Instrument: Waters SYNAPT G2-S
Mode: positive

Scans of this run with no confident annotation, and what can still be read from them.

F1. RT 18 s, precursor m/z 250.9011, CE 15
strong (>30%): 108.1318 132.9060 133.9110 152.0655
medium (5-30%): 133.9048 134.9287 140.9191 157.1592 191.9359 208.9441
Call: Reads as inorganic or metal-containing ion. This scan alone may not settle the call. Confidence 0.78.

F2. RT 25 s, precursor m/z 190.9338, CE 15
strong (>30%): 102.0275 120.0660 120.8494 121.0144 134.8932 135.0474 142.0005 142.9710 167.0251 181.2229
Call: Reads as inorganic or metal-containing ion. This scan alone may not settle the call. Confidence 0.78.

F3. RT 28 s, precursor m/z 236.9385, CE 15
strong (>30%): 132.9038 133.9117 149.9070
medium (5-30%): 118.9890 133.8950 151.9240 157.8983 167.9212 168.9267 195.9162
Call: Reads as inorganic or metal-containing ion. This scan alone may not settle the call. Confidence 0.78.

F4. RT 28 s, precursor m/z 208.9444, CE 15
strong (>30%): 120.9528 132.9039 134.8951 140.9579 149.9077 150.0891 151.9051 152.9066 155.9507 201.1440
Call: Reads as inorganic or metal-containing ion. This scan alone may not settle the call. Confidence 0.78.

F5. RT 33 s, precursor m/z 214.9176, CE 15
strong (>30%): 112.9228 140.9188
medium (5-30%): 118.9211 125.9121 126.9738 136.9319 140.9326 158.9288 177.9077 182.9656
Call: Reads as inorganic or metal-containing ion. This scan alone may not settle the call. Confidence 0.78.

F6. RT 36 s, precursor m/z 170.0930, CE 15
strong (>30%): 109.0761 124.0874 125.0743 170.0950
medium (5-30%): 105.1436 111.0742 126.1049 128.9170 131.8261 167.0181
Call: Ion formula probably C7H12N3O2+.

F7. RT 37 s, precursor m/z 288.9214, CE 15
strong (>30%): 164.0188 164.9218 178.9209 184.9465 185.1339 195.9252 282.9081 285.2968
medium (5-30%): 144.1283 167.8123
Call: Reads as inorganic or metal-containing ion. This scan alone may not settle the call. Confidence 0.78.

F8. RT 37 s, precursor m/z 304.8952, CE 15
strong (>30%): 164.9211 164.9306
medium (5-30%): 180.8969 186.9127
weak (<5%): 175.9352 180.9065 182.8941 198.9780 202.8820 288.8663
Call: Reads as inorganic or metal-containing ion. Confidence 0.80.

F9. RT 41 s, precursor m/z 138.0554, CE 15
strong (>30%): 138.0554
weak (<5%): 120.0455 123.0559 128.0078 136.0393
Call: Composition C7H8NO2+; not identified further.

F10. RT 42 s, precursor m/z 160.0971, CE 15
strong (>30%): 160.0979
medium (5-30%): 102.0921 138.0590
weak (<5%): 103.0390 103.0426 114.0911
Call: C7H14NO3+; most likely C7H13NO3 as [M+H]+. No structure assigned. Confidence 0.79.
Assigned peaks: 102.0921: C5H12NO+ loss of C2H2O2; 103.0390: C4H7O3+ loss of C3H7N; 114.0911: C6H12NO+ loss of CH2O2; 160.0979: precursor
Chance of each structure for C7H13NO3 [M+H]+: 2-(4-methylmorpholin-4-ium-4-yl)acetate, C[N+]1(CC(=O)[O-])CCOCC1, p=0.10; something else, p=0.90

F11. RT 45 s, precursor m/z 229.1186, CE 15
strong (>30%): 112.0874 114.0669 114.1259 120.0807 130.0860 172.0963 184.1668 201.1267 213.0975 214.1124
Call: Ion formula probably C10H17N2O4+. This scan alone may not settle the call.

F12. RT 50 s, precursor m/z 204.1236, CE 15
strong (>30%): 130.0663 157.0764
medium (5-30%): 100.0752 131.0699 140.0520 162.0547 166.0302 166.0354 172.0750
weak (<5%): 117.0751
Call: Ion formula probably C9H18NO4+. This scan alone may not settle the call.

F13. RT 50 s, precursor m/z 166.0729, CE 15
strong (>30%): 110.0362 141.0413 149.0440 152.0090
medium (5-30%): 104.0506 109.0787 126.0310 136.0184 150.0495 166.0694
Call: Composition C6H8N5O+; not identified further. This scan alone may not settle the call. Some main peaks are unassigned, so the spectrum may be mixed.

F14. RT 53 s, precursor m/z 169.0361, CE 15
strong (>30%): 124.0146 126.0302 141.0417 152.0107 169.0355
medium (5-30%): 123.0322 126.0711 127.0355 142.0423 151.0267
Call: Tentatively Uric acid, O=c1[nH]c(=O)c2[nH]c(O)nc2[nH]1 (C5H4N4O3, [M+H]+). Class: Imidazopyrimidines. Confidence 0.61.
Assigned peaks: 124.0146: C4H2N3O2+ loss of CH3NO; 126.0302: C4H4N3O2+ loss of HNCO; 141.0417: C4H5N4O2+ loss of CO; 169.0355: precursor
Chance of each structure for C5H4N4O3 [M+H]+: Uric acid, O=c1[nH]c(=O)c2[nH]c(O)nc2[nH]1, p=0.61; 2,4-dihydro-1H-pyrazolo[4,3-d]pyrimidine-3,5,7-trione, O=c1[nH]c(=O)c2[nH][nH]c(=O)c2[nH]1, p=0.04; something else, p=0.35

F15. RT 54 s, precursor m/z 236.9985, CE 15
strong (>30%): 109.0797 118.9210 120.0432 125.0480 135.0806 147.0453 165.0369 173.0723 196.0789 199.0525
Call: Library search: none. Formula: undetermined.

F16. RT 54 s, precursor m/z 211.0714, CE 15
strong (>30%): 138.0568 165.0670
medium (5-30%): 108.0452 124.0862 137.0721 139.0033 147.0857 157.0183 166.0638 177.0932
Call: Ion formula probably C9H11N2O4+. Confidence 0.84.
Assigned peaks: 108.0452: C6H6NO+ loss of C3H5NO3; 137.0721: C7H9N2O+ loss of C2H2O3; 165.0670: C8H9N2O2+ loss of CH2O2

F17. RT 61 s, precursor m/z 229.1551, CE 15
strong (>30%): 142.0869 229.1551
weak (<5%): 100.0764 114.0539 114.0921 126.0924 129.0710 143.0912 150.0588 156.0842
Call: Tentatively Tmap, CC(C(=O)N1CCCC1C(=O)[O-])[N+](C)(C)C (C11H21N2O3, [M]+). Confidence 0.66.
Assigned peaks: 100.0764: C5H10NO+ loss of C6H11NO2; 114.0921: C6H12NO+ loss of C5H9NO2; 142.0869: C7H12NO2+ loss of C4H9NO; 229.1551: precursor
Chance of each structure: Tmap, CC(C(=O)N1CCCC1C(=O)[O-])[N+](C)(C)C as [M]+, p=0.66; C[N+](C)(C)CCC(=O)N1CCCC1C(=O)O as [M]+ (in silico), p=0.03; something else, p=0.31

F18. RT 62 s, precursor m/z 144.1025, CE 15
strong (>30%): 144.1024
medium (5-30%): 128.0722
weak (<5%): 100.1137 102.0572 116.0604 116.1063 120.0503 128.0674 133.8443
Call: Composition C7H14NO2+; not identified further. This scan alone may not settle the call.

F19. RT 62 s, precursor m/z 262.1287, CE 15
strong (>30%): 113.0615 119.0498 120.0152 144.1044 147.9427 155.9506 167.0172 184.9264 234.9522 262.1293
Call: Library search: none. Formula: undetermined.

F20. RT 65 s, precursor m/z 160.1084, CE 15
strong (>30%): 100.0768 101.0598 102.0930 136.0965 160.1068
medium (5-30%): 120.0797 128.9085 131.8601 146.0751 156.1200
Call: Ion formula probably C6H14N3O2+. This scan alone may not settle the call. Some main peaks are unassigned, so the spectrum may be mixed.

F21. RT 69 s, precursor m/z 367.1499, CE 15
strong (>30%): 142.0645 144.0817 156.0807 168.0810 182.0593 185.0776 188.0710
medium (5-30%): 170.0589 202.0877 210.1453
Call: [M+H]+ of C17H22N2O7; a weak lead is 1-beta-D-Glucopyranosyl-L-tryptophan, NC(Cc1cn(C2OC(CO)C(O)C(O)C2O)c2ccccc12)C(=O)O or something close to it. This scan alone may not settle the call. Confidence 0.64. The spectrum may be mixed.
Assigned peaks: 142.0645: C10H8N+; 144.0817: C10H10N+; 156.0807: C11H10N+; 168.0810: C12H10N+ loss of C5H13NO7; 170.0589: C11H8NO+ loss of C6H15NO6; 182.0593: C12H8NO+ loss of C5H15NO6; 185.0776: C4H13N2O6+ loss of C13H10O; 188.0710: C11H10NO2+ loss of C6H13NO5; 202.0877: C12H12NO2+ loss of C5H11NO5
Chance of each structure for C17H22N2O7 [M+H]+: Tryptophan 2-C-mannoside, NC(Cc1c(C2OC(CO)C(O)C(O)C2O)[nH]c2ccccc12)C(=O)O, p=0.10; 1-beta-D-Glucopyranosyl-L-tryptophan, NC(Cc1cn(C2OC(CO)C(O)C(O)C2O)c2ccccc12)C(=O)O, p=0.06; O=C(O)C1Cc2c([nH]c3ccccc23)C(C(O)C(O)C(O)C(O)CO)N1, p=0.04; something else, p=0.80

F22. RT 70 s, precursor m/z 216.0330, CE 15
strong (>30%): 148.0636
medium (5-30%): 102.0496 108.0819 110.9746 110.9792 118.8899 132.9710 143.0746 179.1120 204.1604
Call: Ion formula probably C8H10NO4S+. This scan alone may not settle the call. Some main peaks are unassigned, so the spectrum may be mixed.

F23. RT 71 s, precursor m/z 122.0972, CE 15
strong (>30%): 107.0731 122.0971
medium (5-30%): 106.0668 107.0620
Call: Tentatively N,N-Dimethylaniline, CN(C)c1ccccc1 (C8H11N, [M+H]+). Confidence 0.52.
Chance of each structure for C8H11N [M+H]+: N,N-Dimethylaniline, CN(C)c1ccccc1, p=0.52; N,4-dimethylaniline, CNc1ccc(C)cc1, p=0.07; N,2-dimethylaniline, CNc1ccccc1C, p=0.03; something else, p=0.38

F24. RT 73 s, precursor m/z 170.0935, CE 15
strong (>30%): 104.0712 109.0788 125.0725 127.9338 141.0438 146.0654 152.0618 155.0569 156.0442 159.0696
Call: Ion formula probably C7H12N3O2+. This scan alone may not settle the call. Some main peaks are unassigned, so the spectrum may be mixed.

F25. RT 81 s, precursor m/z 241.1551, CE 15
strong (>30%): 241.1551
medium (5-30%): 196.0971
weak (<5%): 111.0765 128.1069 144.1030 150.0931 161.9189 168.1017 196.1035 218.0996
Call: Ion formula probably C12H21N2O3+. This scan alone may not settle the call. Confidence 0.80.
Assigned peaks: 128.1069: C7H14NO+ loss of C5H7NO2; 144.1030: C7H14NO2+ loss of C5H7NO; 168.1017: C9H14NO2+ loss of C3H7NO; 196.0971: C10H14NO3+ loss of C2H7N; 241.1551: precursor

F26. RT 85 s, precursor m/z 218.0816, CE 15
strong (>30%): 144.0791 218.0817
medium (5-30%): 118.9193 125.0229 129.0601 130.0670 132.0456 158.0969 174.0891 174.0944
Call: Ion formula probably C12H12NO3+.

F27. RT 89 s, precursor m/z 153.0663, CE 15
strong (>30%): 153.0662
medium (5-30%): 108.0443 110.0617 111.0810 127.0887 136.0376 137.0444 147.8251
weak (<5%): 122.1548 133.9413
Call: Ion formula probably C7H9N2O2+.

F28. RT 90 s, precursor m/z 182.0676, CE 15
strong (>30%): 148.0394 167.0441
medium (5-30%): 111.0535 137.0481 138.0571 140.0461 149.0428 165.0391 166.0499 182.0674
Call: C6H8N5O2+; most likely C6H7N5O2 as [M+H]+. No structure assigned. Confidence 0.84.
Assigned peaks: 140.0461: C5H6N3O2+ loss of CH2N2; 182.0674: precursor

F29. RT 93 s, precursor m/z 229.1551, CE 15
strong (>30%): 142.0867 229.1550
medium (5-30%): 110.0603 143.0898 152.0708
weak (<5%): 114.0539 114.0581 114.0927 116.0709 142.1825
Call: Ion formula probably C11H21N2O3+. Confidence 0.60.
Assigned peaks: 110.0603: C6H8NO+ loss of C5H13NO2; 114.0539: C5H8NO2+ loss of C6H13NO; 114.0927: C6H12NO+ loss of C5H9NO2; 116.0709: C5H10NO2+ loss of C6H11NO; 142.0867: C7H12NO2+ loss of C4H9NO; 152.0708: C8H10NO2+ loss of C3H11NO; 229.1550: precursor

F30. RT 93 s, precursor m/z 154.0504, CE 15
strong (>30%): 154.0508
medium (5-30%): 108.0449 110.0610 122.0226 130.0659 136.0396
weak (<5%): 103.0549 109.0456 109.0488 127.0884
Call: C7H8NO3+; most likely C7H7NO3 as [M+H]+. No structure assigned. This scan alone may not settle the call. Confidence 0.76.
Assigned peaks: 108.0449: C6H6NO+ loss of CH2O2; 110.0610: C6H8NO+ loss of CO2; 122.0226: C6H4NO2+ loss of CH4O; 136.0396: C7H6NO2+ loss of H2O; 154.0508: precursor

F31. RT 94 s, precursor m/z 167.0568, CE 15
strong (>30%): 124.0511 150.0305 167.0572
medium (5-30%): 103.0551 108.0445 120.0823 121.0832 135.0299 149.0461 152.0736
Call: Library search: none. Formula: undetermined. Losses from the precursor: NH3 to 150.0305, HNCO to 124.0511.

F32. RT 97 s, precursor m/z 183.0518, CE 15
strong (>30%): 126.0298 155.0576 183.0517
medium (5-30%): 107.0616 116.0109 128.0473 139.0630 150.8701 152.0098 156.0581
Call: Tentatively 1-methyluric acid, Cn1c(=O)[nH]c2[nH]c(=O)[nH]c2c1=O (C6H6N4O3, [M+H]+).

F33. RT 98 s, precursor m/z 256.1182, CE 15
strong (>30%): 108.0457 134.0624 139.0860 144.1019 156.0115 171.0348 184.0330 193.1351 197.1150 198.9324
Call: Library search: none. Formula: undetermined. Low-mass fragments fit 108.0457 C6H6NO+.

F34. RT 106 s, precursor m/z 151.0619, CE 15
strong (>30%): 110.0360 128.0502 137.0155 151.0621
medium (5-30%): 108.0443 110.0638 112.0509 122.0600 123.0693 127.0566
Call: Ion formula probably C6H7N4O+. This scan alone may not settle the call.
